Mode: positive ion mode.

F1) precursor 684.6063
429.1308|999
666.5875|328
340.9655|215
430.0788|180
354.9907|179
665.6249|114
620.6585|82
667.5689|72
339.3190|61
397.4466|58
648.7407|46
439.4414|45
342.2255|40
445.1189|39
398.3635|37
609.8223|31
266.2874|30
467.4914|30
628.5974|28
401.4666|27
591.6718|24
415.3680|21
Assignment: Ion formula probably C41H82NO6+. This scan alone may not settle the call. Much of the strong signal is not assigned to this ion. It comes off at 63.7 min.

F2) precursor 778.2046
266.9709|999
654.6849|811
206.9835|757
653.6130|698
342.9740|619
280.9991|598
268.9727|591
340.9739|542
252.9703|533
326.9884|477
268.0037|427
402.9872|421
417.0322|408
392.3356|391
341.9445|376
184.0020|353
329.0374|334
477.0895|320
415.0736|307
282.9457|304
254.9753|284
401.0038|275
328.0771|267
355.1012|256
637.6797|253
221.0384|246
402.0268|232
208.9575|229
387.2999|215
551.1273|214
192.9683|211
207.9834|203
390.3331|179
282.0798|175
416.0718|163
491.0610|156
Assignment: Likely siloxane background ion. This scan alone may not settle the call. Confidence 0.93. It comes off at 63.1 min.

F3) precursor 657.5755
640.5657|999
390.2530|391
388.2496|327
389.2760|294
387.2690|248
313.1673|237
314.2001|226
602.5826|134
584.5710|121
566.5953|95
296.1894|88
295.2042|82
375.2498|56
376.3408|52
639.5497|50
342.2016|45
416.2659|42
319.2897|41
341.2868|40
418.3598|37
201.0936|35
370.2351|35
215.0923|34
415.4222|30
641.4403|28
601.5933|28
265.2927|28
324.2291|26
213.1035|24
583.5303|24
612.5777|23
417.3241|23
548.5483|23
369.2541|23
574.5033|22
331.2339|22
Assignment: Ion formula probably C43H77O4+. This scan alone may not settle the call. Much of the strong signal is not assigned to this ion. It comes off at 63.4 min.

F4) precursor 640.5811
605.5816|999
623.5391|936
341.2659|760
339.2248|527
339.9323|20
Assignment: Ion formula probably C39H78NO5+. This scan alone may not settle the call. Much of the strong signal is not assigned to this ion. It comes off at 63.1 min.

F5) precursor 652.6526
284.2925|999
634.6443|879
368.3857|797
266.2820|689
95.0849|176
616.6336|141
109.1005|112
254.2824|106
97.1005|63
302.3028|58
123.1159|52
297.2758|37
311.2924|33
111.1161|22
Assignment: Losses from the precursor: H2O to 634.6443, 2 H2O to 616.6336. Probably Cer 42:0;O2, C42H85NO3, as [M+H]+. Confidence 0.76. It comes off at 63.5 min.

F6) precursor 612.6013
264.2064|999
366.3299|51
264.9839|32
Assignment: Ion formula probably C42H78NO+. Another ion of the same compound would help confirm this. Much of the strong signal is not assigned to this ion. It comes off at 63.2 min.

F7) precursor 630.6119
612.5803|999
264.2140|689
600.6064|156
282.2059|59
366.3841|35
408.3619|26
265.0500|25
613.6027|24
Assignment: A weak lead: Cer 42:2;O2, C42H81NO3, [M+H-H2O]+. This scan alone may not settle the call. Confidence 0.63. It comes off at 63.1 min.

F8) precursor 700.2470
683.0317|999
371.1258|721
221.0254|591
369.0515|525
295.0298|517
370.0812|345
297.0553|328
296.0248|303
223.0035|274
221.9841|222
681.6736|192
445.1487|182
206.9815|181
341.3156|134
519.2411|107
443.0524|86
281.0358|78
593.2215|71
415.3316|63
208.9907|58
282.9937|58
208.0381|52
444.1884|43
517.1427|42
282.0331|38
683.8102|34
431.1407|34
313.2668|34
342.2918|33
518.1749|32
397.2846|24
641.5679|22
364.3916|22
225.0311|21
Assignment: Likely siloxane background ion. This scan alone may not settle the call. Confidence 0.93. It comes off at 63.1 min.

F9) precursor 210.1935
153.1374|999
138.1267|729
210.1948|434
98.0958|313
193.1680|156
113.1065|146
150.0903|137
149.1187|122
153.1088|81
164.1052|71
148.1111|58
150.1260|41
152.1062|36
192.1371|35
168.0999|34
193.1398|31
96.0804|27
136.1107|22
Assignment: Losses from the precursor: NH3 to 193.1680. C12H24N3+; most likely C12H23N3 as [M+H]+. No structure assigned. Confidence 0.85. It comes off at 63.7 min.

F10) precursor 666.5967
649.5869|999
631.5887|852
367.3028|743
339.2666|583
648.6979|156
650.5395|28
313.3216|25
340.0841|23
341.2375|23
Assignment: Ion formula probably C41H80NO5+. This scan alone may not settle the call. Much of the strong signal is not assigned to this ion. It comes off at 63.0 min.

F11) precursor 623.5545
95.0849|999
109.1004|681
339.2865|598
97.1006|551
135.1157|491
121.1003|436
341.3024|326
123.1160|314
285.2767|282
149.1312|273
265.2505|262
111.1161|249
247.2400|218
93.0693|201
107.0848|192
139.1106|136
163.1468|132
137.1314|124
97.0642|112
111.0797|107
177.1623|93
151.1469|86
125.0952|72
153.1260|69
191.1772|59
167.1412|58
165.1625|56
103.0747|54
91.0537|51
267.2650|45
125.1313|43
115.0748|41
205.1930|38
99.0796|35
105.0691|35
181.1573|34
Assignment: Ion formula probably C39H75O5+. It comes off at 63.0 min.

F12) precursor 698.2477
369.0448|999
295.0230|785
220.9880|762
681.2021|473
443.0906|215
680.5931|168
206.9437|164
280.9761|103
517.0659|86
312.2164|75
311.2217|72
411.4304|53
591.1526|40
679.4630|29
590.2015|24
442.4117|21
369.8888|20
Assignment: Likely siloxane background ion. This scan alone may not settle the call. Confidence 0.93. It comes off at 63.1 min.

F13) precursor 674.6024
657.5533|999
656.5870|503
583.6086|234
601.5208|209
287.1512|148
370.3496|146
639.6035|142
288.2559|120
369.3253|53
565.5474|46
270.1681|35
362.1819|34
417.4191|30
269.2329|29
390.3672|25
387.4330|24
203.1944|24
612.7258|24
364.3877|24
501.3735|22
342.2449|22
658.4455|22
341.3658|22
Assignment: Ion formula probably C43H80NO4+. Another ion of the same compound would help confirm this. It comes off at 63.4 min.

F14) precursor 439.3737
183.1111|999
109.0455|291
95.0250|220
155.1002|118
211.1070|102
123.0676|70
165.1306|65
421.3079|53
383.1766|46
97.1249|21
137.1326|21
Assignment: Ion formula probably C27H51O4+. This scan alone may not settle the call. Much of the strong signal is not assigned to this ion. It comes off at 63.6 min.

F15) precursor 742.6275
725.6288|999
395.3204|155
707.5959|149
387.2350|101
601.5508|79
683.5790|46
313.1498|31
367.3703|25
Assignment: Ion formula probably C47H84NO5+. Confidence 0.71. It comes off at 63.4 min.

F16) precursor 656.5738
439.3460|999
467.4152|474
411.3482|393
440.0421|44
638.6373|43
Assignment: Ion formula C39H78NO6+; adduct and structure open. This scan alone may not settle the call. Much of the strong signal is not assigned to this ion. It comes off at 63.7 min.

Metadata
Source: Mus musculus
Method: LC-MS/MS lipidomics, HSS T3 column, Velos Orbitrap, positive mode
Strain: C57BL/6J
Material: lung
Title: Lipidomics reveals dramatic lipid compositional changes in the maturing postnatal lung
